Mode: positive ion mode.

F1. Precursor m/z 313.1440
(65.040 4)
(91.054 78) = C7H7+
(121.029 5) = C7H5O2+ (loss of C12H16O2)
(149.022 100) = C8H5O3+ (loss of C11H16O)
(205.083 23)
(239.070 5) = C15H11O3+ (loss of C4H10O)
Annotation?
Likely Benzyl butyl phthalate, CCCCOC(=O)c1ccccc1C(=O)OCc1ccccc1 or a close isomer (C19H20O4, [M+H]+). Likely class: Benzene and substituted derivatives. Confidence 0.81. tR 307 s.
Ranked candidates for C19H20O4 [M+H]+: Benzyl butyl phthalate, CCCCOC(=O)c1ccccc1C(=O)OCc1ccccc1, p=45% | not listed, p=55%

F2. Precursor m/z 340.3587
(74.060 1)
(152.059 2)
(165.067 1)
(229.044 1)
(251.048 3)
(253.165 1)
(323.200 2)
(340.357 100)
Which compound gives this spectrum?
Tentative composition C22H46NO+. A better scan would help confirm this. tR 307 s.

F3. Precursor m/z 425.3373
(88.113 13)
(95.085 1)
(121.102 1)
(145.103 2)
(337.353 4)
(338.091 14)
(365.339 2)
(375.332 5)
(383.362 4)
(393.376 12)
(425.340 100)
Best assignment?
Small ions: 121.102 C9H13+, 88.113 C5H14N+. tR 307 s.

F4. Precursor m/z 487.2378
(147.020 13) = C5H8O3P+
(147.114 5)
(159.020 3)
(165.030 5)
(210.993 4)
(229.000 6) = C5H11O6P2+
(305.031 8) = C11H15O6P2+ (loss of C13H26)
(361.096 9) = C15H23O6P2+ (loss of C9H18)
(417.158 100) = C19H31O6P2+ (loss of C5H10)
(487.237 53) = precursor
Identity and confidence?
Ion C24H41O6P2+, likely [M+H]+ of C24H40O6P2; structure open. Confidence 0.78. tR 310 s.
Ranked candidates for C24H40O6P2 [M+H]+: CC(C)(C)COP1OCC2(CO1)COP(Oc1ccc(C(C)(C)C)cc1C(C)(C)C)OC2 (in silico), p=20% | not listed, p=80%

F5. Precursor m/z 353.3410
(55.055 3) = C4H7+
(69.071 48) = C5H9+
(71.086 2)
(74.097 4)
(75.101 3)
(81.072 1)
(86.102 2)
(98.976 1)
(127.085 1)
(153.164 1)
(157.090 2)
(181.164 2)
(232.922 3)
(250.937 1)
(285.278 13) = C18H37O2+ (loss of C5H8)
(293.079 1)
(303.307 1)
(335.328 3) = C23H43O+ (loss of H2O)
(353.344 100) = precursor
What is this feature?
Ion C23H45O2+, likely [M+H]+ of C23H44O2; structure open. Likely class: Fatty Acyls. Confidence 0.76. tR 312 s.
Ranked candidates for C23H44O2 [M+H]+: 3-methylbut-3-enyl octadecanoate, C=C(C)CCOC(=O)CCCCCCCCCCCCCCCCC, p=21% | not listed, p=79%

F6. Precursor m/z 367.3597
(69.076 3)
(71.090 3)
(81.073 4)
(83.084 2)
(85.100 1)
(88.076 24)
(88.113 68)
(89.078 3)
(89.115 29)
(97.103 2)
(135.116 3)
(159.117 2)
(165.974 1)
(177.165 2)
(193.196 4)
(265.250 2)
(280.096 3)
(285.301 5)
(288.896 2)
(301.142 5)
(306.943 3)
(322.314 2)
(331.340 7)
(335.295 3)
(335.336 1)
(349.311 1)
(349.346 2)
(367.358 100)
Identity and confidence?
Small ions: 88.113 C5H14N+, 88.076 C4H10NO+. tR 312 s.

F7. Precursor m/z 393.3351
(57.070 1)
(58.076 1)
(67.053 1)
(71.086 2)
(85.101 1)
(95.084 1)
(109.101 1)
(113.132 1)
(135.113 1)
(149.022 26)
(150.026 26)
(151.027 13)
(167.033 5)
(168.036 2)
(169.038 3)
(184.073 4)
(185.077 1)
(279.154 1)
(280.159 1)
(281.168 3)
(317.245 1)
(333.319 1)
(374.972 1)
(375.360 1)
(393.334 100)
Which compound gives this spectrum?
Small ions: 113.132 C8H17+, 71.086 C5H11+. tR 312 s.

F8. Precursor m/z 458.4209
(98.097 1) = C6H12N+
(156.138 3) = C9H18NO+
(174.148 14) = C9H20NO2+
(325.311 15) = C21H41O2+ (loss of C6H15NO2)
(440.412 1) = C27H54NO3+ (loss of H2O)
(458.422 100) = precursor
Best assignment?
Ion C27H56NO4+, likely [M+H]+ of C27H55NO4; structure open. Likely class: Fatty Acyls. A better scan would help confirm this. Confidence 0.88. tR 313 s.

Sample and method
Sample origin: Ovis aries
Dose: high
Treatment: gestational BPA
Material: plasma
Dataset: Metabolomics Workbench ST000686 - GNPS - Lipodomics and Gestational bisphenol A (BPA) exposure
